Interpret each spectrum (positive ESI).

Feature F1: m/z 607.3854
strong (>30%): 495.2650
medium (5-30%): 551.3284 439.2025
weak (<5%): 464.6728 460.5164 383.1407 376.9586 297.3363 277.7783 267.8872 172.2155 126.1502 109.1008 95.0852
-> C38H56O4P+; most likely C38H55O4P as [M+H]+. No structure assigned. Class: Organic phosphoric acids and derivatives. Estimated probability 0.87. Eluted at 5300 s.
Assigned peaks: 439.2025 C26H32O4P+ loss of C12H24; 495.2650 C30H40O4P+ loss of C8H16; 551.3284 C34H48O4P+ loss of C4H8
Ranked candidates for C38H55O4P [M+H]+: CC(C)(C)c1ccc(OP(=O)(Oc2ccc(C(C)(C)C)cc2C(C)(C)C)Oc2ccc(C(C)(C)C)cc2C(C)(C)C)cc1 (in silico) 16%; (2-tert-butylphenyl) bis(2,4-ditert-butylphenyl) phosphate, CC(C)(C)c1ccc(OP(=O)(Oc2ccccc2C(C)(C)C)Oc2ccc(C(C)(C)C)cc2C(C)(C)C)c(C(C)(C)C)c1 4%; none of these 80%

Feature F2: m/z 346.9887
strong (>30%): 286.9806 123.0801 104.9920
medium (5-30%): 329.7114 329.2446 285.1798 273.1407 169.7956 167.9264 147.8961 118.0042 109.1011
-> By mass alone: 123.0801 C8H11O+, 109.1011 C8H13+. Eluted at 5239 s.

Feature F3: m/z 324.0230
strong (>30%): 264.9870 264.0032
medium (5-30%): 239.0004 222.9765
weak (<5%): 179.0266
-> Formula candidates: C8H16KNO8P+ (90% of fragment height). Losses from the precursor: C2H4O2 to 264.0032. Eluted at 5234 s.

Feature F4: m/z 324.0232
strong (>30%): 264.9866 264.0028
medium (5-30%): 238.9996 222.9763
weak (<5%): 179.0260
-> Formula candidates: C11H12NNaO7P+ (90% of fragment height). Losses from the precursor: C2H4O2 to 264.0028. Eluted at 5308 s.

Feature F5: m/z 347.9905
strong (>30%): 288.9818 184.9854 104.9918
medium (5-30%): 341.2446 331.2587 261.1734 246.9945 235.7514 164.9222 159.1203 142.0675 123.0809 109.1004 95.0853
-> By mass alone: 123.0809 C8H11O+, 109.1004 C8H13+, 95.0853 C7H11+. Eluted at 5250 s.

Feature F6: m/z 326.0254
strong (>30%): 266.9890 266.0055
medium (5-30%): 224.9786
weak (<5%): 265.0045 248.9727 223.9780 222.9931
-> Formula candidates: C14H7F3NO5+ (85% of fragment height); C12H12N3O4S2+ (91% of fragment height). Losses from the precursor: C2H4O2 to 266.0055. Eluted at 5228 s.

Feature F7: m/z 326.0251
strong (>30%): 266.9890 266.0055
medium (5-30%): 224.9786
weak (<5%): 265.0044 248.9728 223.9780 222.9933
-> Formula candidates: C12H12N3O4S2+ (90% of fragment height). The first would be C12H11N3O4S2 as [M+H]+. If C12H12N3O4S2+: main product ions: 266.9890 C10H7N2O3S2+, 266.0055 C10H8N3O2S2+, 224.9786 C8H5N2O2S2+, 223.9780 C4H6N3O4S2+. Losses from the precursor: C2H4O2 to 266.0055. Eluted at 5137 s.

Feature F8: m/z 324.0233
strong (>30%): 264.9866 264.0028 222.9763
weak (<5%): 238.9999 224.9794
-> Formula candidates: C8H16KNO8P+ (92% of fragment height). Losses from the precursor: C2H4O2 to 264.0028. Eluted at 5162 s.

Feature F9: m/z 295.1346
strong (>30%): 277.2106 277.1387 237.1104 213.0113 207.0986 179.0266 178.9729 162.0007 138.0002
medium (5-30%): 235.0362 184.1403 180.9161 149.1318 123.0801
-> By mass alone: 149.1318 C11H17+, 123.0801 C8H11O+. Eluted at 5324 s.

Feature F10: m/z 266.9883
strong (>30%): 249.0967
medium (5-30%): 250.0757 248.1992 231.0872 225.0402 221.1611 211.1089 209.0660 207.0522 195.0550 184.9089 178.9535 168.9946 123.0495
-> Reads as inorganic or metal-containing ion. This scan alone may not settle the call. Estimated probability 0.78. Eluted at 5271 s.

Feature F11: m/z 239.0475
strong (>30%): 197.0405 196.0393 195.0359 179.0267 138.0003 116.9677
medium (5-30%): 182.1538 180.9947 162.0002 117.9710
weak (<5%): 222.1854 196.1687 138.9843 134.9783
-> Reads as inorganic or metal-containing ion. This scan alone may not settle the call. Estimated probability 0.78. Eluted at 5144 s.

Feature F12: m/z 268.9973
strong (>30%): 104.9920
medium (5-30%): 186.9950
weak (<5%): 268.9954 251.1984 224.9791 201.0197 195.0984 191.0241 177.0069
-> Reads as salt cluster ion (C6H9O6Na4+). Estimated probability 0.97. Eluted at 5163 s.

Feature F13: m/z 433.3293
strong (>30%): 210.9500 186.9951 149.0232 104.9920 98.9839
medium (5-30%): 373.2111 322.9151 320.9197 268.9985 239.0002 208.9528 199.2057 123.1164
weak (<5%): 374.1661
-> Tentative composition C27H45O4+. This scan alone may not settle the call. Much of the strong signal is not assigned to this ion. Eluted at 5194 s.

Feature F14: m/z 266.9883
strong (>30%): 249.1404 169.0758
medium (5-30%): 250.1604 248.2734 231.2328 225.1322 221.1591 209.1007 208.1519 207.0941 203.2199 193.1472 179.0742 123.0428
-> Reads as inorganic or metal-containing ion. This scan alone may not settle the call. Estimated probability 0.78. Eluted at 5202 s.

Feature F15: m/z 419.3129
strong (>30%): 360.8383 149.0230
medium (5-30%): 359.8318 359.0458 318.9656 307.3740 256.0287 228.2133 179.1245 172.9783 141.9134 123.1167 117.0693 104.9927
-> C26H43O4+; most likely C26H42O4 as [M+H]+. No structure assigned. Eluted at 5265 s.

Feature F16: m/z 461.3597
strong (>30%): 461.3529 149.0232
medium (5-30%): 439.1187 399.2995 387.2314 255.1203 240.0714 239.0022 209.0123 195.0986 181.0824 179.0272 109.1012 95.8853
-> Formula candidates: C29H49O4+ (27% of fragment height). By mass alone: 109.1012 C8H13+. Eluted at 5325 s.

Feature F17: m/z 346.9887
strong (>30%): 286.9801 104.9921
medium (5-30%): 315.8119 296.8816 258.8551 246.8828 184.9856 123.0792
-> Reads as inorganic or metal-containing ion. Estimated probability 0.65. Eluted at 5168 s.

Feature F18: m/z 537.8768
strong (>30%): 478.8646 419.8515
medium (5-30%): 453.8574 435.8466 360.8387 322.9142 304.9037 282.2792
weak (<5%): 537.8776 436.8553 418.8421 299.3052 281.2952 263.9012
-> Reads as inorganic or metal-containing ion. Estimated probability 0.80. Eluted at 5159 s.

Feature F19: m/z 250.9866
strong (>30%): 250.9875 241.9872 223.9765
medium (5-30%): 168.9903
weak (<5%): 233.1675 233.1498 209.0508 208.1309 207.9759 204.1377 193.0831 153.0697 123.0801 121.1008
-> Reads as inorganic or metal-containing ion. Estimated probability 0.80. Eluted at 5255 s.

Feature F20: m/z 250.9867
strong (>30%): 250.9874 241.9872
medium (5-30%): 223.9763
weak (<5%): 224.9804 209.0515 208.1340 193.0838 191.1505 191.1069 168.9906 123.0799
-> Reads as inorganic or metal-containing ion. Estimated probability 0.80. Eluted at 5185 s.

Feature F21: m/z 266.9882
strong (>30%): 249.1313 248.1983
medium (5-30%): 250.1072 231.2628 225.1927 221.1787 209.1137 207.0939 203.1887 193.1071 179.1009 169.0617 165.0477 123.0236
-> Reads as inorganic or metal-containing ion. This scan alone may not settle the call. Estimated probability 0.78. Eluted at 5133 s.

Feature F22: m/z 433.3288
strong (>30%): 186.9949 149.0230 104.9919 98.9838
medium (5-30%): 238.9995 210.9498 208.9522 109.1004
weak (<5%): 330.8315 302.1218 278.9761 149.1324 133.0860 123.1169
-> Tentative composition C27H45O4+. This scan alone may not settle the call. Much of the strong signal is not assigned to this ion. Eluted at 5128 s.

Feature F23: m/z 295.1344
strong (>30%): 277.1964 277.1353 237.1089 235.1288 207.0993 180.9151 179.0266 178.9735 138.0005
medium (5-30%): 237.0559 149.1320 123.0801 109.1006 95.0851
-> By mass alone: 149.1320 C11H17+, 123.0801 C8H11O+, 109.1006 C8H13+, 95.0851 C7H11+. Eluted at 5257 s.

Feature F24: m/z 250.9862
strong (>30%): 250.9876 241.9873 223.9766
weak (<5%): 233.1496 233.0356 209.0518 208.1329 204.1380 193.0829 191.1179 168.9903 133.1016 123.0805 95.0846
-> Reads as inorganic or metal-containing ion. Estimated probability 0.80. Eluted at 5326 s.

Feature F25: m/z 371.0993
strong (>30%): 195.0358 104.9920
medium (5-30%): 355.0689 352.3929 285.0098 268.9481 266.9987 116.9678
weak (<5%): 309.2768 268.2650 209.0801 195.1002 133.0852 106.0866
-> Reads as siloxane background ion. Estimated probability 0.95. Eluted at 5223 s.

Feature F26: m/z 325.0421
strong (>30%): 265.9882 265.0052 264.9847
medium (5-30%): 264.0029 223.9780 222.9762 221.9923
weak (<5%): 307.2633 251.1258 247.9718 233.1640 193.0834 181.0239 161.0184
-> Reads as calcium adduct ion (CaC16H15NO2S+). Estimated probability 0.63. Eluted at 5303 s.

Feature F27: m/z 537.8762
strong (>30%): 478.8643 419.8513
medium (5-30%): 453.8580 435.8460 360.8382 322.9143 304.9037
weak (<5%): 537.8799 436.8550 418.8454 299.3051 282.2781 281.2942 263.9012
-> Reads as inorganic or metal-containing ion. Estimated probability 0.80. Eluted at 5230 s.

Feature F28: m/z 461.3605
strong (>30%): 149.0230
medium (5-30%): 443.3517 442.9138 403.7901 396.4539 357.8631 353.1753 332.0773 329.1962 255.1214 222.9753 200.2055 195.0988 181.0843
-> Formula candidates: C29H49O4+ (22% of fragment height). Eluted at 5256 s.

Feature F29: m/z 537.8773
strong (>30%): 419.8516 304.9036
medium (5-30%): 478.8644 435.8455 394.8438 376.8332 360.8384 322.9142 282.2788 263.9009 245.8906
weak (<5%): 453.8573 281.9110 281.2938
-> Reads as inorganic or metal-containing ion. Estimated probability 0.80. Eluted at 5291 s.

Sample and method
Organism: Homo sapiens
Acquired on: LTQ Orbitrap Velos
Sample: treatment: MERS-CoV expressing RFP infection; time: 0 hours; method: lipidomics, positive mode; material: Calu-3 2B4 cells
Data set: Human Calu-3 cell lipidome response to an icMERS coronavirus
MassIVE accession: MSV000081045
